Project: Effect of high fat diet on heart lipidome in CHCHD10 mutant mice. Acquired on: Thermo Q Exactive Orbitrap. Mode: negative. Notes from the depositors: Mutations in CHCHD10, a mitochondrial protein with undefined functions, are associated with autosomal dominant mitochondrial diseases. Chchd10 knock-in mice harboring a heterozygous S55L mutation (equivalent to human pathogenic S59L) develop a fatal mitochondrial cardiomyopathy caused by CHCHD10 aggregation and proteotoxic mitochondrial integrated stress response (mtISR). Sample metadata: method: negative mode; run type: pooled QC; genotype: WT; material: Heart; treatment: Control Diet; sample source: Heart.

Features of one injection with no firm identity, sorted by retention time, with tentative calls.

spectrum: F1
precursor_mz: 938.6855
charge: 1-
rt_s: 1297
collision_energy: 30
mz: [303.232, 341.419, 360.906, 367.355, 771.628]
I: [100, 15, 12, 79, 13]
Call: Best ion formula, uncertain: C53H97NO10P-.

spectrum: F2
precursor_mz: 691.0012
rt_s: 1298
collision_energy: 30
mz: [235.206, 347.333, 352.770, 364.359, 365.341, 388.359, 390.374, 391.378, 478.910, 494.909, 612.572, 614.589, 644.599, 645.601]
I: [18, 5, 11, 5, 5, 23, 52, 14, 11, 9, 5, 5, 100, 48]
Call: Reads as inorganic or metal-containing ion. This scan alone may not settle the call. The spectrum may be mixed.

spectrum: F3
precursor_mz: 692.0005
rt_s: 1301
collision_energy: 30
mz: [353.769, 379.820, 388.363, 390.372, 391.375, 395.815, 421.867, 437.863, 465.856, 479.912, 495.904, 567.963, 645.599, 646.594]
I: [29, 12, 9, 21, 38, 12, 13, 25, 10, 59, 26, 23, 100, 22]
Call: Reads as inorganic or metal-containing ion. This scan alone may not settle the call. The spectrum may be mixed.

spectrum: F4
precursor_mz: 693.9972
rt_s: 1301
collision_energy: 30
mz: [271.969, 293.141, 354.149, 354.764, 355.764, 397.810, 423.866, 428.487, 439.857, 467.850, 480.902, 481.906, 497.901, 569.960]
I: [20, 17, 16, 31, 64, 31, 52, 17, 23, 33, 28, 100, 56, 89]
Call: Reads as inorganic or metal-containing ion.

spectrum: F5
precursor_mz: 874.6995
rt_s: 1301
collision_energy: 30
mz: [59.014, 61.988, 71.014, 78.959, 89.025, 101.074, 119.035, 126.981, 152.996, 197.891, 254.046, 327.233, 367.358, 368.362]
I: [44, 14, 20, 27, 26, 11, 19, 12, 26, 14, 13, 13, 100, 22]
ann: ["C2H3O2-", null, "C3H3O2-", null, "C3H5O3-", null, "C4H7O4-", null, null, null, null, "C22H31O2-", "C24H47O2-", null]
Call: Best ion formula, uncertain: C49H96NO11-.

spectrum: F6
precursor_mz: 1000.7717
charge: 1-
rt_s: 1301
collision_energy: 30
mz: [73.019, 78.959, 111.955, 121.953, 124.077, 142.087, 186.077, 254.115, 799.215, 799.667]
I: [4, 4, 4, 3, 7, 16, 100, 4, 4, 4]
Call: No confident formula. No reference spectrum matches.

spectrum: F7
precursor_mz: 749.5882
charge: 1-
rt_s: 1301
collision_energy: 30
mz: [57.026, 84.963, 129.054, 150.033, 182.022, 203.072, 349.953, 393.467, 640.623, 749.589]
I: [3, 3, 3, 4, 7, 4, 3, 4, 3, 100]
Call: Best ion formula, uncertain: C52H77O3-.

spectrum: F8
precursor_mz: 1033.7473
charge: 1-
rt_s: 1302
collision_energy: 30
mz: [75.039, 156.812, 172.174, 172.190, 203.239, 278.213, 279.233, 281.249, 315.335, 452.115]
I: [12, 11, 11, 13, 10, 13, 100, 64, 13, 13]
ann: [null, null, null, null, null, null, "C18H31O2-", "C18H33O2-", null, null]
Call: Best ion formula, uncertain: C60H106O11P-.
Chance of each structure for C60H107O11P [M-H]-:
- CCCCCC=CCC=CCCCCCCCC(=O)OC(CO)COP(=O)(O)OCC(COC(=O)CCCCCCCC=CCCCCCCCC)OC(=O)CCCCCCCC=CCC=CCCCCC: 0.17
- CCCCCC=CCC=CCCCCCCCC(=O)OCC(COP(=O)(O)OCC(CO)OC(=O)CCCCCCCC=CCCCCCCCC)OC(=O)CCCCCCCC=CCC=CCCCCC: 0.06
- CCC=CCC=CCC=CCCCCCC(=O)OCC(COP(=O)(O)OCC(CO)OC(=O)CCCCCCCC=CCC=CCCCCC)OC(=O)CCCCCCCCCCCCCCCCCCC: 0.04
- CCCCC=CCCCCCCCC(=O)OC(CO)COP(=O)(O)OCC(COC(=O)CCCCCCCC=CCC=CCCCCC)OC(=O)CCCCCCCCCCCC=CCC=CCCCCC: 0.03
- something else: 0.70
